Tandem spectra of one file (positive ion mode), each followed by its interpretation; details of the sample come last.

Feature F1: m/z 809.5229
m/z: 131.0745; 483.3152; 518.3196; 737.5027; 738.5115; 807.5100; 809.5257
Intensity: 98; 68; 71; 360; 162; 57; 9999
Best ion formula, uncertain: C39H78NaO15+. This ion alone may not settle the call. Retention 399 s.
Fragment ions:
  809.5257 C39H78NaO15+ (precursor)
  483.3152 C23H47O10+

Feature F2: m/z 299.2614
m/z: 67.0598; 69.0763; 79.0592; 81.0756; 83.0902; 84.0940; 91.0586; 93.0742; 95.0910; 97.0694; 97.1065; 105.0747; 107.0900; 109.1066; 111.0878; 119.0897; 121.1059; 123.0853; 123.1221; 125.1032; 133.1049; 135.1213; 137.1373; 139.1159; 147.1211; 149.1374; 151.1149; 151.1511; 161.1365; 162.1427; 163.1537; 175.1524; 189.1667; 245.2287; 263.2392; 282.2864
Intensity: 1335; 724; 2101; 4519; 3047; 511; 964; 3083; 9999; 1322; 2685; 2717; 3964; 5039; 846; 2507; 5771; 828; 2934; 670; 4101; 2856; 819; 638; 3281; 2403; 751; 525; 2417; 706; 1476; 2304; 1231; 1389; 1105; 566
Best ion formula, uncertain: C18H35O3+. This scan alone may not settle the call. Much of the strong signal is not assigned to this ion. Retention 407 s.

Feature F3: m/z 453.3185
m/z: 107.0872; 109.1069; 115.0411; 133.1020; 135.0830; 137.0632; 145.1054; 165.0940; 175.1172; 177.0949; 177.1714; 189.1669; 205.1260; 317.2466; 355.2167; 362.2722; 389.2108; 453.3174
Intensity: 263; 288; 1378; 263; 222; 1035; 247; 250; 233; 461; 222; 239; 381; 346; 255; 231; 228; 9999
Best ion formula, uncertain: C24H46NaO6+. This scan alone may not settle the call. Retention 415 s.

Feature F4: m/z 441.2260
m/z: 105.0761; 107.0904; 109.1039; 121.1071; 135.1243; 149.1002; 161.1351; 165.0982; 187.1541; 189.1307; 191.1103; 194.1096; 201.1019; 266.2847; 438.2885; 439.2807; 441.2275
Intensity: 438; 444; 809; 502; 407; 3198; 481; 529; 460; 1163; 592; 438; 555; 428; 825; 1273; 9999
Best ion formula, uncertain: C24H34NaO6+. This scan alone may not settle the call. Retention 418 s.

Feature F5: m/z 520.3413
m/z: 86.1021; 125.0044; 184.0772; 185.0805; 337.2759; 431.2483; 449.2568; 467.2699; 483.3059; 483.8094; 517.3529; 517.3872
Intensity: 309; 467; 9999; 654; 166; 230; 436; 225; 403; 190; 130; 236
C26H51NO7P+; most likely C26H50NO7P as [M+H]+. No structure assigned. Retention 380 s.
Fragment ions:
  184.0772 C12H10NO+

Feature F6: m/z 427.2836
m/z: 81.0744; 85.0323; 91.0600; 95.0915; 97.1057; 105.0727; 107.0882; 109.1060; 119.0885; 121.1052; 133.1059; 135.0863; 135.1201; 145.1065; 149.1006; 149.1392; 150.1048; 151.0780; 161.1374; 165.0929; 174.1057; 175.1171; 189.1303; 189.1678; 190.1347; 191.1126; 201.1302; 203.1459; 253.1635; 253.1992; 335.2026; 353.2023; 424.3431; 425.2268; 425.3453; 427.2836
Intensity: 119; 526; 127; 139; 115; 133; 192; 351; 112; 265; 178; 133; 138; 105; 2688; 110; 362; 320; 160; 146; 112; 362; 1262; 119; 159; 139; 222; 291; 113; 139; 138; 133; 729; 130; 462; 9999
Ion formula C25H40NaO4+; adduct and structure open. This ion alone may not settle the call. Retention 402 s.

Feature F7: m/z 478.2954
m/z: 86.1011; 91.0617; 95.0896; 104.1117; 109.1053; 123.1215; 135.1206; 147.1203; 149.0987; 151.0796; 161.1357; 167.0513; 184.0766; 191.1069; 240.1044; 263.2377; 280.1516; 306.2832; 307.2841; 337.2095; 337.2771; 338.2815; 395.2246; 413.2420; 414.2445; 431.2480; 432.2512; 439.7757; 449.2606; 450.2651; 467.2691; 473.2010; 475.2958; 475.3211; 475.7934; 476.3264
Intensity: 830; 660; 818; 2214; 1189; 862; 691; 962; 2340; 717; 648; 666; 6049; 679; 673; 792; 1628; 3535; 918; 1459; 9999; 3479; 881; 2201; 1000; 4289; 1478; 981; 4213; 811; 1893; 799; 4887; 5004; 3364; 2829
Best ion formula, uncertain: C23H45NO7P+. Likely class: Glycerophospholipids. Retention 384 s.
Fragment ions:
  337.2771 C21H37O3+
  306.2832 C20H36NO+
  263.2377 C18H31O+
  240.1044 C15H14NO2+
  191.1069 C12H15O2+
  184.0766 C12H10NO+
  167.0513 C12H7O+

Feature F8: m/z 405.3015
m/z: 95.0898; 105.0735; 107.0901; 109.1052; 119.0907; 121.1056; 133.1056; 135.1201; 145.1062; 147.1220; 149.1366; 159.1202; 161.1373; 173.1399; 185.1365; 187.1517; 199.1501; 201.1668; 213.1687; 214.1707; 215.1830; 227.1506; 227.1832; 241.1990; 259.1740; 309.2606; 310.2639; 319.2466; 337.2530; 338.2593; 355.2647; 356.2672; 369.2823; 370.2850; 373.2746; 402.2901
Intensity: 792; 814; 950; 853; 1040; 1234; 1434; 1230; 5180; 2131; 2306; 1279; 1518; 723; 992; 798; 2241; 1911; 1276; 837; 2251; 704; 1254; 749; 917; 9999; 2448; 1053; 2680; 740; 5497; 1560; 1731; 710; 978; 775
Ion formula C25H41O4+; adduct and structure open. This scan alone may not settle the call. Retention 402 s.

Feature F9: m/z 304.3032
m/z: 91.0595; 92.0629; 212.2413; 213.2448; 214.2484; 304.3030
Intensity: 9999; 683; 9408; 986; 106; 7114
Best ion formula, uncertain: C21H38N+. This scan alone may not settle the call. Much of the strong signal is not assigned to this ion. Retention 387 s.

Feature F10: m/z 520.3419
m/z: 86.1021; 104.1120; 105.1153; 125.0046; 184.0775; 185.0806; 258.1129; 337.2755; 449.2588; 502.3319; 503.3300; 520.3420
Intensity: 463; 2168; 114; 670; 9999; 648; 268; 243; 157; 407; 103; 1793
C26H51NO7P+; most likely C26H50NO7P as [M+H]+. No structure assigned. Likely class: Glycerophospholipids. Retention 387 s.
Fragment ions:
  520.3420 C26H51NO7P+ (precursor)
  502.3319 C26H49NO6P+ (loss of H2O)
  184.0775 C12H10NO+

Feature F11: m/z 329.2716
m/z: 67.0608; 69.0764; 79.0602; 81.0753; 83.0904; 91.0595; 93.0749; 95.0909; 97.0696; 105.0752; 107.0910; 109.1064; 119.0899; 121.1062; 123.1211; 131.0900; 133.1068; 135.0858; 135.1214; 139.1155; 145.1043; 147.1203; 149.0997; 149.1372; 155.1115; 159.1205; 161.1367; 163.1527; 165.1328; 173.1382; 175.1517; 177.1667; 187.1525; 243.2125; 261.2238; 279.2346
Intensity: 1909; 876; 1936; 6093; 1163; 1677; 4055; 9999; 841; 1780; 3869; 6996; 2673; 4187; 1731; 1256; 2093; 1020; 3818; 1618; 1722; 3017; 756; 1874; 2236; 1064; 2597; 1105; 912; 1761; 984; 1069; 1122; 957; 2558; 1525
Ion formula C19H37O4+; adduct and structure open. Much of the strong signal is not assigned to this ion. Retention 395 s.

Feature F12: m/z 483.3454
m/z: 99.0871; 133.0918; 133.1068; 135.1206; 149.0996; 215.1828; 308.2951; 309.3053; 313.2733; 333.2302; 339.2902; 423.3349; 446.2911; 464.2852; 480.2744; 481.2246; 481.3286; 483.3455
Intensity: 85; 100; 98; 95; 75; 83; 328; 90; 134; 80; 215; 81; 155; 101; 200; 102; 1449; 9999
Candidate ion formulas, none certain: C26H47N2O6+ (score 0.10, explains 56%). Retention 402 s.

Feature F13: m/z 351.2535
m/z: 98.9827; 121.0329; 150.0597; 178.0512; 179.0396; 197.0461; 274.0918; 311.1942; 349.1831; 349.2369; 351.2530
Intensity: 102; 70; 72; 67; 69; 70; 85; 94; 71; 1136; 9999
Ion formula C19H36NaO4+; adduct and structure open. This ion alone may not settle the call. Retention 393 s.

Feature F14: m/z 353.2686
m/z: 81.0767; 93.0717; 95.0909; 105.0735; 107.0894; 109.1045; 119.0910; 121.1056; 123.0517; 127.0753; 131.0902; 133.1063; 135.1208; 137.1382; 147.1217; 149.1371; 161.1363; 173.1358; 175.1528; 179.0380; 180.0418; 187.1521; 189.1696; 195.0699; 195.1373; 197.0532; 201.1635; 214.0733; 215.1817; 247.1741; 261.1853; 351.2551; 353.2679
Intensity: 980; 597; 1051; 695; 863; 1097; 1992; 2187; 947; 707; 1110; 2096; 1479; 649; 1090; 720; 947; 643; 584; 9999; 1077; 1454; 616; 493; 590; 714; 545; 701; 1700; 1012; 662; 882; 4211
Best ion formula, uncertain: C21H37O4+. This scan alone may not settle the call. Much of the strong signal is not assigned to this ion. Retention 382 s.

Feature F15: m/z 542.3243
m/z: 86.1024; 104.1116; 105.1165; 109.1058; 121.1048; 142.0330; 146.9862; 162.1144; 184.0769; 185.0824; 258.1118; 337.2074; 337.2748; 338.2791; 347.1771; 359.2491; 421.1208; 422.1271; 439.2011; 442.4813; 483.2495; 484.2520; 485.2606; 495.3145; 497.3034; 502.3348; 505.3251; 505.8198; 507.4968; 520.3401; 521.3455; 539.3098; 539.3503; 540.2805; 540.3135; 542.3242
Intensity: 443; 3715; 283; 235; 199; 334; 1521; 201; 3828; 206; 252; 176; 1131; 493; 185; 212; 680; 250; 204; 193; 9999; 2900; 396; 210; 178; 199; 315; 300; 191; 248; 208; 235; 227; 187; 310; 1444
Tentatively the lipid LPC 18:2 (C26H50NO7P, [M+Na]+). This scan alone may not settle the call. Retention 387 s.
Fragment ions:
  542.3242 C26H50NNaO7P+ (precursor)
  483.2495 C23H41NaO7P+ (loss of C3H9N)
  184.0769 C12H10NO+
  146.9862 C4H4O4P+

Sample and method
Sample origin: Mus musculus
Mass spectrometer: impact
Preparation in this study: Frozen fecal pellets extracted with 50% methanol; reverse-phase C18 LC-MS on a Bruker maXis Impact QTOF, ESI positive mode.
Latitude and longitude as deposited: 32.84 N, 117.26 W
Health: healthy
Method: LC-MS C18 positive ESI, maXis Impact
Extract: 50% methanol
Infection phase: post
Material: feces
Treatment: uninfected control
Time: day 35 post-infection
Tags: Chagas, fecal, Trypanosoma cruzi
